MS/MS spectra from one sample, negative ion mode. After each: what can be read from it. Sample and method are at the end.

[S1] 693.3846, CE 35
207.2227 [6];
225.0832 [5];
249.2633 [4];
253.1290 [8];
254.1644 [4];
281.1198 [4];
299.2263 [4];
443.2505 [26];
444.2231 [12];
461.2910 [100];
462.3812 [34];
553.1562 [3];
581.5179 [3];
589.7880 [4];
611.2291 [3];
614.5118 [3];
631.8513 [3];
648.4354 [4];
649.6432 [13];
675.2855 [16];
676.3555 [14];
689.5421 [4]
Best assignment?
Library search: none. Ranked ion formulas (unconfirmed): C31H58N4O11P- 0.58. Top candidate: [M-H]- of C31H59N4O11P. Assuming C31H58N4O11P-: fragment formulas: 676.3555 C31H55N3O11P-, 254.1644 C9H25N3O3P-, 253.1290 C10H21O7-. tR 99.6 min.

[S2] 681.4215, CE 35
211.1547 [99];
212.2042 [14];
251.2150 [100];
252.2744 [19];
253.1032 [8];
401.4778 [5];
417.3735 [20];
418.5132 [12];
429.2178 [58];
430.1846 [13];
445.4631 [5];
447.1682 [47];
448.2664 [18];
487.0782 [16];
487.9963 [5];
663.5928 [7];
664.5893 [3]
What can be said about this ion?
Ion formula probably C37H61O11-. A better scan would help confirm this. Some main peaks are unassigned, so the spectrum may be mixed. tR 99.6 min.

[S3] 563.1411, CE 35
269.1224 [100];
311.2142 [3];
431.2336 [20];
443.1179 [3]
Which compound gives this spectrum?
Ion formula probably C26H27O14-. A better scan would help confirm this. tR 99.6 min.

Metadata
Listed for the study as a whole: Petroselinum crispum, blank sample
Instrument: LTQ-FT (Thermo Fisher Scientific)
Run details: organism: Petroselinum crispum; tissue: shoot; cultivar: Paramount; treatment: greenhouse grown, 34S labeled
Dataset: LC-MS analysis of parsley
